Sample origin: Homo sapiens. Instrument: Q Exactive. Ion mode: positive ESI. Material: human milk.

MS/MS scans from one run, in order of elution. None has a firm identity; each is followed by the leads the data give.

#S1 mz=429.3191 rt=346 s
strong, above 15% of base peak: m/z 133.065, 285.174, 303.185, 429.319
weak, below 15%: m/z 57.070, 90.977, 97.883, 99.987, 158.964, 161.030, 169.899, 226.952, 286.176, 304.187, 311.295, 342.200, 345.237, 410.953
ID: Ion formula C22H46NaO6+; adduct and structure open. This ion alone may not settle the call.

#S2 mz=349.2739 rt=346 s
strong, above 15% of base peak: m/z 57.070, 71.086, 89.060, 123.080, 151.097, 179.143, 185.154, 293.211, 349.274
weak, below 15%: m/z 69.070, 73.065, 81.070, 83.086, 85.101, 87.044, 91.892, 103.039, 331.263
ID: C22H37O3+; most likely C22H36O3 as [M+H]+. No structure assigned.
Assigned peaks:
349.274 = precursor
331.263 = C22H35O2+
293.211 = C18H29O3+
185.154 = C11H21O2+
179.143 = C12H19O+
123.080 = C8H11O+
103.039 = C4H7O3+
87.044 = C4H7O2+
85.101 = C6H13+
83.086 = C6H11+
81.070 = C6H9+
73.065 = C4H9O+
71.086 = C5H11+
69.070 = C5H9+
57.070 = C4H9+

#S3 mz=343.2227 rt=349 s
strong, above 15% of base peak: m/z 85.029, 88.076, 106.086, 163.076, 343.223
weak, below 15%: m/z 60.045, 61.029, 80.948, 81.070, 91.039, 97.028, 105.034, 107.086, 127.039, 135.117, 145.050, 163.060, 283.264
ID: Formula candidates: C17H31N2O5+, score 0.57. Under C17H31N2O5+: peaks explained: 163.076 C10H11O2+, 163.060 C6H11O5+, 145.050 C6H9O4+, 135.117 C10H15+, 127.039 C6H7O3+, 107.086 C8H11+, 106.086 C4H12NO2+, 105.034 C7H5O+, 97.028 C5H5O2+, 91.039 C3H7O3+, 88.076 C4H10NO+, 85.029 C4H5O2+, 81.070 C6H9+, 61.029 C2H5O2+, 60.045 C2H6NO+.

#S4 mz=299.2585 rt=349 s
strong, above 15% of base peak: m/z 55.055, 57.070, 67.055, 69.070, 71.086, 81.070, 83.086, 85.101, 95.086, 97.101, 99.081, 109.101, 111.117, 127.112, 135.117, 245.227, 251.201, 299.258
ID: C18H35O3+; most likely C18H34O3 as [M+H]+. No structure assigned. Likely class: Fatty Acyls.
Assigned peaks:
299.258 = precursor
251.201 = C16H27O2+
245.227 = C18H29+
135.117 = C10H15+
127.112 = C8H15O+
111.117 = C8H15+
109.101 = C8H13+
99.081 = C6H11O+
97.101 = C7H13+
95.086 = C7H11+
85.101 = C6H13+
83.086 = C6H11+
81.070 = C6H9+
71.086 = C5H11+
69.070 = C5H9+
67.055 = C5H7+
57.070 = C4H9+
55.055 = C4H7+

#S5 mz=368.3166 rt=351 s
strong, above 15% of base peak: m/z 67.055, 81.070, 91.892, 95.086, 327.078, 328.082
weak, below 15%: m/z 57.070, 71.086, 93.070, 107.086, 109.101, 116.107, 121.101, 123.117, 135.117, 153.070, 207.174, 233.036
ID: Low-mass fragments fit 153.070 C12H9+, 135.117 C10H15+, 123.117 C9H15+, 121.101 C9H13+, 116.107 C6H14NO+, 109.101 C8H13+, 107.086 C8H11+, 95.086 C7H11+, 93.070 C7H9+, 81.070 C6H9+, 71.086 C5H11+, 67.055 C5H7+.

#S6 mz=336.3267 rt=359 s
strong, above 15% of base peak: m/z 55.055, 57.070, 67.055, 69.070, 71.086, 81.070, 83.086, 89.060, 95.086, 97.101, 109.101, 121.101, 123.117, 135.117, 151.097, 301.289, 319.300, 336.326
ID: Best ion formula, uncertain: C22H42NO+.
Assigned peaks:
336.326 = precursor
319.300 = C22H39O+
301.289 = C22H37+
135.117 = C10H15+
123.117 = C9H15+
121.101 = C9H13+
109.101 = C8H13+
97.101 = C7H13+
95.086 = C7H11+
83.086 = C6H11+
81.070 = C6H9+
71.086 = C5H11+
69.070 = C5H9+
67.055 = C5H7+
57.070 = C4H9+
55.055 = C4H7+

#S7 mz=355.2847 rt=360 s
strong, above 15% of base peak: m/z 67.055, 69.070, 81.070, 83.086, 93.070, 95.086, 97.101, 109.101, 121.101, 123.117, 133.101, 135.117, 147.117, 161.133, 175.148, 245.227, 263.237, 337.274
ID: C21H39O4+; most likely C21H38O4 as [M+H]+. No structure assigned.
Assigned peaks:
337.274 = C21H37O3+
263.237 = C18H31O+
245.227 = C18H29+
175.148 = C13H19+
161.133 = C12H17+
147.117 = C11H15+
135.117 = C10H15+
133.101 = C10H13+
123.117 = C9H15+
121.101 = C9H13+
109.101 = C8H13+
97.101 = C7H13+
95.086 = C7H11+
93.070 = C7H9+
83.086 = C6H11+
81.070 = C6H9+
69.070 = C5H9+
67.055 = C5H7+

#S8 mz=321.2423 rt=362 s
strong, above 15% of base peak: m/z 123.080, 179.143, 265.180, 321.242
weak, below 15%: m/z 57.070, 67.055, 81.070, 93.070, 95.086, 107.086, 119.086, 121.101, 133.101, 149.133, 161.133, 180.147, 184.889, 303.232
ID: Tentatively the lipid FA 20:4;O (C20H32O3, [M+H]+).
Assigned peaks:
321.242 = precursor
303.232 = C20H31O2+
265.180 = C16H25O3+
179.143 = C12H19O+
161.133 = C12H17+
149.133 = C11H17+
133.101 = C10H13+
123.080 = C8H11O+
121.101 = C9H13+
119.086 = C9H11+
107.086 = C8H11+
95.086 = C7H11+
93.070 = C7H9+
81.070 = C6H9+
67.055 = C5H7+
57.070 = C4H9+

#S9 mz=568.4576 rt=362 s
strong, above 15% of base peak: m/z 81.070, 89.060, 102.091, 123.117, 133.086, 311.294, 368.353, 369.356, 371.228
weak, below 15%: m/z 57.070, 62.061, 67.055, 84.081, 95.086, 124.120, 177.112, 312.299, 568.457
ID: Best ion formula, uncertain: C33H62NO6+.
Assigned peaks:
568.457 = precursor
368.353 = C23H46NO2+
311.294 = C20H39O2+
123.117 = C9H15+
102.091 = C5H12NO+
95.086 = C7H11+
84.081 = C5H10N+
81.070 = C6H9+
62.061 = C2H8NO+
57.070 = C4H9+

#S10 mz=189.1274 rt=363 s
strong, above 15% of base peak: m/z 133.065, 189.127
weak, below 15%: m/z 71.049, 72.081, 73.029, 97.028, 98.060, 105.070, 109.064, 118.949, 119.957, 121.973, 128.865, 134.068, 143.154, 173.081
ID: Best ion formula, uncertain: C13H17O+.
Assigned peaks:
189.127 = precursor
133.065 = C9H9O+
109.064 = C7H9O+
105.070 = C8H9+
71.049 = C4H7O+

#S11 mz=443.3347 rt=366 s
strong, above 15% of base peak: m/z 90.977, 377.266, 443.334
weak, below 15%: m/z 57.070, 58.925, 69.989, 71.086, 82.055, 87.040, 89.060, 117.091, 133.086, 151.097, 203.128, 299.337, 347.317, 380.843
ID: C23H48NaO6+; most likely C23H48O6 as [M+Na]+. No structure assigned. This ion alone may not settle the call.
Assigned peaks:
443.334 = precursor
203.128 = C10H19O4+
151.097 = C6H15O4+
117.091 = C6H13O2+
71.086 = C5H11+
57.070 = C4H9+

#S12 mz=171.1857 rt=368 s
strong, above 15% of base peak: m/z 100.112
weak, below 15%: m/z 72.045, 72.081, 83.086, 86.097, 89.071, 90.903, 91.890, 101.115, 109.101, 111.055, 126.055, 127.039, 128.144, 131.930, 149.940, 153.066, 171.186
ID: C10H23N2+; most likely C10H22N2 as [M+H]+. No structure assigned.
Assigned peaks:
171.186 = precursor
128.144 = C8H18N+
100.112 = C6H14N+
86.097 = C5H12N+
72.081 = C4H10N+

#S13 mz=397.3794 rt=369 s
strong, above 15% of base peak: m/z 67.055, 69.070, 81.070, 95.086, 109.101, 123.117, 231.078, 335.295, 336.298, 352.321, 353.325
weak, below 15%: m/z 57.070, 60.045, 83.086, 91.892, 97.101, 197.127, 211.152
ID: Losses from the precursor: C2H7N to 352.321. Low-mass fragments fit 123.117 C9H15+, 109.101 C8H13+, 97.101 C7H13+, 95.086 C7H11+, 83.086 C6H11+, 81.070 C6H9+, 69.070 C5H9+, 67.055 C5H7+, 60.045 C2H6NO+, 57.070 C4H9+.

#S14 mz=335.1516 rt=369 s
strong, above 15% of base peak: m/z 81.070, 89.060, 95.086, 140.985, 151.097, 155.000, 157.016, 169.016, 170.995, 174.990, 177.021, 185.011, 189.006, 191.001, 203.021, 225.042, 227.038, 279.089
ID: Probably not a sample metabolite as such: nickel adduct ion, NiC16H27N3O+. A better scan would help confirm this.

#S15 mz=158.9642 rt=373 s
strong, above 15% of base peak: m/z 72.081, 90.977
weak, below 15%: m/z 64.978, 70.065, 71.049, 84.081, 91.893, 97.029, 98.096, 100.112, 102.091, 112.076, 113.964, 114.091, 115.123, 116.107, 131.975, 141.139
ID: Likely inorganic or metal-containing ion. A better scan would help confirm this.

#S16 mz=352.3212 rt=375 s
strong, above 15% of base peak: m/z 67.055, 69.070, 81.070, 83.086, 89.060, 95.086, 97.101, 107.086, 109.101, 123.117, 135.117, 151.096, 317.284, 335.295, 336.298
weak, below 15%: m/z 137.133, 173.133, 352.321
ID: C22H42NO2+; most likely C22H38O2 as [M+NH4]+. No structure assigned.
Assigned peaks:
352.321 = precursor
335.295 = C22H39O2+
317.284 = C22H37O+
173.133 = C13H17+
137.133 = C10H17+
135.117 = C10H15+
123.117 = C9H15+
109.101 = C8H13+
107.086 = C8H11+
97.101 = C7H13+
95.086 = C7H11+
83.086 = C6H11+
81.070 = C6H9+
69.070 = C5H9+
67.055 = C5H7+

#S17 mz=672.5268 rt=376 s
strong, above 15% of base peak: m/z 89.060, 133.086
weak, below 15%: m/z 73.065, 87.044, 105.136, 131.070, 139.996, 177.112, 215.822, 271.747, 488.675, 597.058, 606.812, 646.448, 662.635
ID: C34H74NO11+; most likely C34H70O11 as [M+NH4]+. No structure assigned. Likely class: Organooxygen compounds.
Chance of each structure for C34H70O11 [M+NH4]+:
CCCCCCCCCCCCCCOCCOCCOCCOCCOCCOCCOCCOCCOCCOCCO (0.28)
CCCCCCCCCCCCC(C)OCCOCCOCCOCCOCCOCCOCCOCCOCCOCCO (in silico) (0.05)
something else (0.67)
Assigned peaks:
177.112 = C8H17O4+
133.086 = C6H13O3+
131.070 = C6H11O3+
89.060 = C4H9O2+
87.044 = C4H7O2+

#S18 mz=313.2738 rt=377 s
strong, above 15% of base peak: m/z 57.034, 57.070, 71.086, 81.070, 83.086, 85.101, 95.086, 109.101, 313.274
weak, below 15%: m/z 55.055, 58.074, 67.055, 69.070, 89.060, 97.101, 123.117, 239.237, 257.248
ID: Likely the lipid MG 16:0 (C19H38O4, [M+H-H2O]+).
Assigned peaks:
313.274 = precursor
257.248 = C16H33O2+
239.237 = C16H31O+
123.117 = C9H15+
109.101 = C8H13+
97.101 = C7H13+
95.086 = C7H11+
85.101 = C6H13+
83.086 = C6H11+
81.070 = C6H9+
71.086 = C5H11+
69.070 = C5H9+
67.055 = C5H7+
57.070 = C4H9+
57.034 = C3H5O+
55.055 = C4H7+

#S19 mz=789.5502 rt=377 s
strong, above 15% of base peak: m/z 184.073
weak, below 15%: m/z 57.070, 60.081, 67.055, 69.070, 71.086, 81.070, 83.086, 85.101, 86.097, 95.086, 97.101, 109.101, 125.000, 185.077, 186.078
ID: Tentatively the lipid PS 36:2 (C42H78NO10P, [M+H]+). What was isolated is the M+1 isotope of that ion.

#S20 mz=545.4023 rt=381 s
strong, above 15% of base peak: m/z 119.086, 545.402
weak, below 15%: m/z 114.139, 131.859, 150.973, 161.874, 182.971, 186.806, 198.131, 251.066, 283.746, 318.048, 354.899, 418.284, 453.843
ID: Ion formula C28H58NaO8+; adduct and structure open. This ion alone may not settle the call.

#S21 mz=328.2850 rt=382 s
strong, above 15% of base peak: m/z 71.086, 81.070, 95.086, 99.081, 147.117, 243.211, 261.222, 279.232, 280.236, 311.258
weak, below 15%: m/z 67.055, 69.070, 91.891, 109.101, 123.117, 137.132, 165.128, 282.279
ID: Tentatively the lipid FA 18:2;O methyl ester (C19H34O3, [M+NH4]+).
Assigned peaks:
311.258 = C19H35O3+
282.279 = C18H36NO+
279.232 = C18H31O2+
261.222 = C18H29O+
243.211 = C18H27+
165.128 = C11H17O+
147.117 = C11H15+
137.132 = C10H17+
123.117 = C9H15+
109.101 = C8H13+
99.081 = C6H11O+
95.086 = C7H11+
81.070 = C6H9+
71.086 = C5H11+
69.070 = C5H9+
67.055 = C5H7+

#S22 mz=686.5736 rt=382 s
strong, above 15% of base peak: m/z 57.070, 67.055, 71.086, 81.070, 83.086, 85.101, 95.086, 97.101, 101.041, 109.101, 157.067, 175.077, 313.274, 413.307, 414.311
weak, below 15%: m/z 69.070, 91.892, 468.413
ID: Low-mass fragments fit 109.101 C8H13+, 97.101 C7H13+, 95.086 C7H11+, 85.101 C6H13+, 83.086 C6H11+, 81.070 C6H9+, 71.086 C5H11+, 69.070 C5H9+, 67.055 C5H7+.

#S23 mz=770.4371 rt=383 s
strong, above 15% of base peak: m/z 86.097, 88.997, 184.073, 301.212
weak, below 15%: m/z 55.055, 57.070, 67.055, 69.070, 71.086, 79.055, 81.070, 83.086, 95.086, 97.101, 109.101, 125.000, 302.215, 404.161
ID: Low-mass fragments fit 109.101 C8H13+, 97.101 C7H13+, 95.086 C7H11+, 86.097 C5H12N+, 83.086 C6H11+, 81.070 C6H9+, 79.055 C6H7+, 71.086 C5H11+, 69.070 C5H9+, 67.055 C5H7+.

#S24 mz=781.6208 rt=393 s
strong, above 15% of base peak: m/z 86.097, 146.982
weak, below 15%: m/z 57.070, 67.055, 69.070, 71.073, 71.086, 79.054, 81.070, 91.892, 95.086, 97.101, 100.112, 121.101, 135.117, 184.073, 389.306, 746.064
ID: Low-mass fragments fit 100.112 C6H14N+, 97.101 C7H13+, 95.086 C7H11+, 86.097 C5H12N+, 81.070 C6H9+, 71.086 C5H11+, 69.070 C5H9+, 67.055 C5H7+.

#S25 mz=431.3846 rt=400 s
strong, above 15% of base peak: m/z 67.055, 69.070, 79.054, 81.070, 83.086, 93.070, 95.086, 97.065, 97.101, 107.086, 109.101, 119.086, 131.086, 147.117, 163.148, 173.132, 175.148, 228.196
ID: Formula candidates: C24H51N2O4+, score 0.73. Under C24H51N2O4+: assigned ions: 228.196 C13H26NO2+, 175.148 C13H19+, 173.132 C13H17+, 163.148 C12H19+, 147.117 C11H15+, 131.086 C10H11+, 119.086 C9H11+, 109.101 C8H13+, 107.086 C8H11+, 97.101 C7H13+, 97.065 C6H9O+, 95.086 C7H11+, 93.070 C7H9+, 83.086 C6H11+, 81.070 C6H9+, 79.054 C6H7+, 69.070 C5H9+, 67.055 C5H7+.
